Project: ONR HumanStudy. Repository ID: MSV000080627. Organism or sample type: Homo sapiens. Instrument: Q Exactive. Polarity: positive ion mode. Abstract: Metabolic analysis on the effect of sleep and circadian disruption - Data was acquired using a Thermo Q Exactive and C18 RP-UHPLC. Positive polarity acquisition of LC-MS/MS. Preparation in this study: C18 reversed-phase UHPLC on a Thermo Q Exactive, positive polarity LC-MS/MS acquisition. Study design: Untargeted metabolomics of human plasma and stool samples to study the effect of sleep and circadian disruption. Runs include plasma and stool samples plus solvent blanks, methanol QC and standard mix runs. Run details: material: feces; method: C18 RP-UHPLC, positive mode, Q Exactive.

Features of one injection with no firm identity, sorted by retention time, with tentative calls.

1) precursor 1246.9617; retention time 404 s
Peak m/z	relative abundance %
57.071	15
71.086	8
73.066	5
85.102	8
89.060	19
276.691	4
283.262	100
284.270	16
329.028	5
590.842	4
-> Small ions: 89.060 C4H9O2+, 85.102 C6H13+, 71.086 C5H11+, 57.071 C4H9+. No confident formula. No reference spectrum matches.

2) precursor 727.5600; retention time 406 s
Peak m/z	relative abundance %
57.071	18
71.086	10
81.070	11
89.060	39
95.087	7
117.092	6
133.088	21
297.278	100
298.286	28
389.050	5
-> Small ions: 117.092 C6H13O2+, 95.087 C7H11+, 89.060 C4H9O2+, 81.070 C6H9+, 71.086 C5H11+, 57.071 C4H9+. No confident formula. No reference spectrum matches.

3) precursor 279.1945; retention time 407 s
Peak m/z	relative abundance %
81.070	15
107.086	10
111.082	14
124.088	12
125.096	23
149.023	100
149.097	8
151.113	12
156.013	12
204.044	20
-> Best ion formula, uncertain: C17H27O3+.

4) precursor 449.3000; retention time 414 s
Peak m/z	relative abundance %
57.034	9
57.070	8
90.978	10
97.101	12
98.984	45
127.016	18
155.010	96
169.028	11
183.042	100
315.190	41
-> Small ions: 97.101 C7H13+, 57.070 C4H9+, 57.034 C3H5O+. No confident formula. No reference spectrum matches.

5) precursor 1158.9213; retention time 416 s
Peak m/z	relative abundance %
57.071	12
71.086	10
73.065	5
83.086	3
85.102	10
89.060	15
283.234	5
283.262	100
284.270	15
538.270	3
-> Small ions: 89.060 C4H9O2+, 85.102 C6H13+, 73.065 C4H9O+, 71.086 C5H11+, 57.071 C4H9+. No confident formula. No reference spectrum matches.

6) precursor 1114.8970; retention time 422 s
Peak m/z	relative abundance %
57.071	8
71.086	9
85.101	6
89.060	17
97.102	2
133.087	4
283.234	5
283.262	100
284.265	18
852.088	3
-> Small ions: 89.060 C4H9O2+, 85.101 C6H13+, 71.086 C5H11+, 57.071 C4H9+. No confident formula. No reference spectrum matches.

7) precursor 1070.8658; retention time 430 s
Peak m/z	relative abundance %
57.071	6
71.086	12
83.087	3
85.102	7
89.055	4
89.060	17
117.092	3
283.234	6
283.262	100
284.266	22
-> Small ions: 89.060 C4H9O2+, 85.102 C6H13+, 71.086 C5H11+, 57.071 C4H9+. No confident formula. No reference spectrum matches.

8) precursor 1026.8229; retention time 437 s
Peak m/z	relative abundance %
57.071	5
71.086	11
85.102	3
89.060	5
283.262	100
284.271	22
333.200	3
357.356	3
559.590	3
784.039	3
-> Small ions: 89.060 C4H9O2+, 71.086 C5H11+, 57.071 C4H9+. No confident formula. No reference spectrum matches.

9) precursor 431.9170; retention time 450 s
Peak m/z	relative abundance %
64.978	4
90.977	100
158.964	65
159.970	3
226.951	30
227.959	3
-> Reads as inorganic or metal-containing ion. Confidence 0.80.

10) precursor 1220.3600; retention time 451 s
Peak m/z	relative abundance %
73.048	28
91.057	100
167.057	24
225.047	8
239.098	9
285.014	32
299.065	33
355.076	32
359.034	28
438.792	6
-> Reads as siloxane background ion. Confidence 0.95.

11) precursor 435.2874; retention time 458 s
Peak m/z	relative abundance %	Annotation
57.034	5	C3H5O+
57.070	6	C4H9+
81.071	5	C6H9+
90.977	31
113.000	64	CH6O4P+
155.012	13
158.966	20
163.000	20
169.026	100	C4H10O5P+
183.044	8
-> Likely formula C22H43O6P ([M+H]+, ion C22H44O6P+). Confidence 0.88.
Candidates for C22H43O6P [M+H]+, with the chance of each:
- CCCCCCCCC=CCCCCCCC=COCC(O)COP(=O)(O)OC (in silico), p=0.15
- not listed, p=0.85

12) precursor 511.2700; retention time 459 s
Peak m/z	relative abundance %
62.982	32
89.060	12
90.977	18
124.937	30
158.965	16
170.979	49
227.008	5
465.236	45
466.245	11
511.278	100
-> Small ions: 89.060 C4H9O2+. No confident formula. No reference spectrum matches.

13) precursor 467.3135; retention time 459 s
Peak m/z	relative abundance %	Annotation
57.070	18	C4H9+
71.086	12	C5H11+
85.101	12	C6H13+
95.085	11	C7H11+
98.984	24	H4O4P+
127.016	14	C2H8O4P+
155.010	52	C3H8O5P+
183.042	100	C5H12O5P+
341.304	42	C21H41O3+
342.309	12
-> Likely formula C23H47O7P ([M+H]+, ion C23H48O7P+). Confidence 0.93.
Candidates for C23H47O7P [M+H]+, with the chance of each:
- CCCCCCCCCCCCCCCCCC(=O)OCC(O)COP(=O)(O)OCC (in silico), p=0.14
- CCCCCCCCCCCCCCCCCC(=O)OCC(O)COP(=O)(OC)OC (in silico), p=0.08
- not listed, p=0.78

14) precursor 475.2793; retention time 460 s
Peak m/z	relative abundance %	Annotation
57.070	13	C4H9+
71.086	10	C5H11+
85.102	7	C6H13+
89.061	7	C4H9O2+
95.086	6	C7H11+
134.982	70	CH5NaO4P+
209.018	9	C4H11NaO6P+
341.304	26	C21H41O3+
342.314	7
475.279	100	precursor
-> Tentatively CCCCCCCCCCCCCCCCCC(=O)OCC(O)COP(=O)(O)OC or a related isomer (C22H45O7P, [M+Na]+). Class: Glycerophospholipids. Confidence 0.55.
Candidates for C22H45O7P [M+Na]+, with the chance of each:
- CCCCCCCCCCCCCCCCCC(=O)OCC(O)COP(=O)(O)OC, p=0.55
- CCCCCCCCCCCCCCCCCC(=O)OC(CO)COP(=O)(O)OC (in silico), p=0.05
- not listed, p=0.40

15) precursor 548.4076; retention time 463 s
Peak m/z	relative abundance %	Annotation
95.086	17	C7H11+
155.012	13
202.940	18
240.956	33
376.393	100	C26H50N+
377.398	33
394.403	60	C26H52NO+
395.407	22
530.396	30	C29H57NO5P+ (loss of H2O)
548.408	34	precursor
-> Probably LPE O-24:2, C29H58NO6P, as [M+H]+. Confidence 0.82.

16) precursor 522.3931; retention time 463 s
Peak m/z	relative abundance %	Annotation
57.071	15	C4H9+
86.061	18	C4H8NO+
89.061	17
102.056	31	C4H8NO2+
184.075	20
350.377	100	C24H48N+
351.387	25
368.387	54	C24H50NO+
504.391	22
522.391	33	precursor
-> Probably LPE O-22:1, C27H56NO6P, as [M+H]+. Confidence 0.82.

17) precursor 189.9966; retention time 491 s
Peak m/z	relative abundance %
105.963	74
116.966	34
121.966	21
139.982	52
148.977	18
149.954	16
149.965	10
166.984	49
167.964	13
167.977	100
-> Reads as inorganic or metal-containing ion. Confidence 0.80.
